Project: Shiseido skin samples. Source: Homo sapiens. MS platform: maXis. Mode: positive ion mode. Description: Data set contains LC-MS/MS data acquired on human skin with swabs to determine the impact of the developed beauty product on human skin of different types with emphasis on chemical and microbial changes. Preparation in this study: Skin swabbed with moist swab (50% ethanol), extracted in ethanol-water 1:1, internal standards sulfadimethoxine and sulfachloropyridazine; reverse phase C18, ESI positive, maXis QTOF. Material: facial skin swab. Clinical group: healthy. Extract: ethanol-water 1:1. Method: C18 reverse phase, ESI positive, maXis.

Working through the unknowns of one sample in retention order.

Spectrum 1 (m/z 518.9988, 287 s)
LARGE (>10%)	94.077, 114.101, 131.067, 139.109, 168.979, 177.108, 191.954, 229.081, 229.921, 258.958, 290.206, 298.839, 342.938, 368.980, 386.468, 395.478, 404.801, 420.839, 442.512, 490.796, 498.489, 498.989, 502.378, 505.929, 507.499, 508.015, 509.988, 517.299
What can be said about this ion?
Precursor loses HF to 498.989. Fragments with one fitting formula: 114.101 C5H12N3+.

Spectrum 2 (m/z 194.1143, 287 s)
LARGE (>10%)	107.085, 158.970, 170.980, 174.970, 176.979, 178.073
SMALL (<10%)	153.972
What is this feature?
Reads as inorganic or metal-containing ion. This scan alone may not settle the call.

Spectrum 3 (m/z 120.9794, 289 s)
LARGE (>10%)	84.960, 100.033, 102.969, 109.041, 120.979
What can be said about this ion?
Reads as inorganic or metal-containing ion. This scan alone may not settle the call.

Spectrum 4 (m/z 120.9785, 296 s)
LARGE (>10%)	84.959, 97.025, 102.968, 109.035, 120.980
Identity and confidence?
Reads as inorganic or metal-containing ion.

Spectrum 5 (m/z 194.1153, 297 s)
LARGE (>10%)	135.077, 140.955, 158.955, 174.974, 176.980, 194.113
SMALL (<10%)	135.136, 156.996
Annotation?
Reads as inorganic or metal-containing ion. This scan alone may not settle the call.

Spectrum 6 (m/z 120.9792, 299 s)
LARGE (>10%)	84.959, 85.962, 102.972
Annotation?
Reads as inorganic or metal-containing ion. This scan alone may not settle the call.

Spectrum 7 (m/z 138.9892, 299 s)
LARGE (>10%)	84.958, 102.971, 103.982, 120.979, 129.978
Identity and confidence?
Reads as calcium adduct ion (CaCH7O5+). This scan alone may not settle the call.

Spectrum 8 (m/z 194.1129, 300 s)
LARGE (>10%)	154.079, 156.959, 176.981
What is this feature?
Reads as inorganic or metal-containing ion. This scan alone may not settle the call.

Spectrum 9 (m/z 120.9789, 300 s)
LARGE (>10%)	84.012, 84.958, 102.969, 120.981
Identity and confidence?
Reads as inorganic or metal-containing ion.

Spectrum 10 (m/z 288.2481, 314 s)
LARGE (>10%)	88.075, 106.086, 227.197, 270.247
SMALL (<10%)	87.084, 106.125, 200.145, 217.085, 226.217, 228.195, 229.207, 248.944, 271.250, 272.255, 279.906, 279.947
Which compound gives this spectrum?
Fragments with one fitting formula: 88.075 C4H10NO+.

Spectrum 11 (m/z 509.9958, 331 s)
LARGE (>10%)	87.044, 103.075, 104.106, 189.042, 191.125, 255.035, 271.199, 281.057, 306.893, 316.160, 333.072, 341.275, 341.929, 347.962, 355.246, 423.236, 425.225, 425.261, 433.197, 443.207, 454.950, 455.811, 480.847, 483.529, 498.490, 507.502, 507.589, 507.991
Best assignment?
Fragments with one fitting formula: 104.106 C5H14NO+, 87.044 C4H7O2+.

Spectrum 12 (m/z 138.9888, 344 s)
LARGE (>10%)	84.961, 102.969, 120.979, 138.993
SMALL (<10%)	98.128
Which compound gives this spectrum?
Reads as inorganic or metal-containing ion.

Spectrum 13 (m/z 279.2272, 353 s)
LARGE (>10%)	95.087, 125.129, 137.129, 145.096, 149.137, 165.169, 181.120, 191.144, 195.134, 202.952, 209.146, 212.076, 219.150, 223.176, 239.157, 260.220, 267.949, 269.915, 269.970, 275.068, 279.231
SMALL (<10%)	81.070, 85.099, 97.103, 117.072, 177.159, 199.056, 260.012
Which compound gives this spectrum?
No annotation.

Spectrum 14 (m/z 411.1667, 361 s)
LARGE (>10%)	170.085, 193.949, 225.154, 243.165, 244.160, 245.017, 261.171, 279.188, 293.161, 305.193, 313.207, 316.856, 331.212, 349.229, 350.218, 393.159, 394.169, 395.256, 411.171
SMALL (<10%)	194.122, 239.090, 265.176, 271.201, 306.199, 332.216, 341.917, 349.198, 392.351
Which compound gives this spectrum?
Precursor loses H2O to 393.159, SO3 to 331.212.

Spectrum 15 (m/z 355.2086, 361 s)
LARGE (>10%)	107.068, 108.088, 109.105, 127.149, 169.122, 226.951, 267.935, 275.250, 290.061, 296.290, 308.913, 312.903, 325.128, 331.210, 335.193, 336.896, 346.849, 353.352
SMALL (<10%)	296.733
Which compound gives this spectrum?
Precursor loses SO3 to 275.250. Fragments with one fitting formula: 127.149 C9H19+.

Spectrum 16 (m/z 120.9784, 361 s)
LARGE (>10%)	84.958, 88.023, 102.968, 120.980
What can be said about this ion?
Reads as inorganic or metal-containing ion. This scan alone may not settle the call.

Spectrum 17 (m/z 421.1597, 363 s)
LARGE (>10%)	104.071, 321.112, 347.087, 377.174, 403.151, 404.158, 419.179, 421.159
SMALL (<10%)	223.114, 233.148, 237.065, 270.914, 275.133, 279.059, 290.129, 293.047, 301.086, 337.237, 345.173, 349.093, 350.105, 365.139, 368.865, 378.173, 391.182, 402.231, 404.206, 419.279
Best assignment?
Precursor loses H2O to 403.151. Fragments with one fitting formula: 104.071 C4H10NO2+. Formula candidates: C20H25N2O8+ (73% of fragment height).

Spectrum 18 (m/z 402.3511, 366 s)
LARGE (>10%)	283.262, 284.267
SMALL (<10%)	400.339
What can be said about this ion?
Ion formula probably C23H46NO4+. What was isolated is the M+2 isotope of that ion.

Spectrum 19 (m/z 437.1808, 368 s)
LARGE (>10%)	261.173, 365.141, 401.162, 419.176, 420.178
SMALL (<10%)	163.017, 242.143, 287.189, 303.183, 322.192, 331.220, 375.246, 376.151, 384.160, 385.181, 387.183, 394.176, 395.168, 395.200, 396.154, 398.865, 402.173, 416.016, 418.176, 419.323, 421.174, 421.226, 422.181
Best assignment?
Precursor loses 2 H2O to 401.162. Formula candidates: C23H25N4O5+ (71% of fragment height).
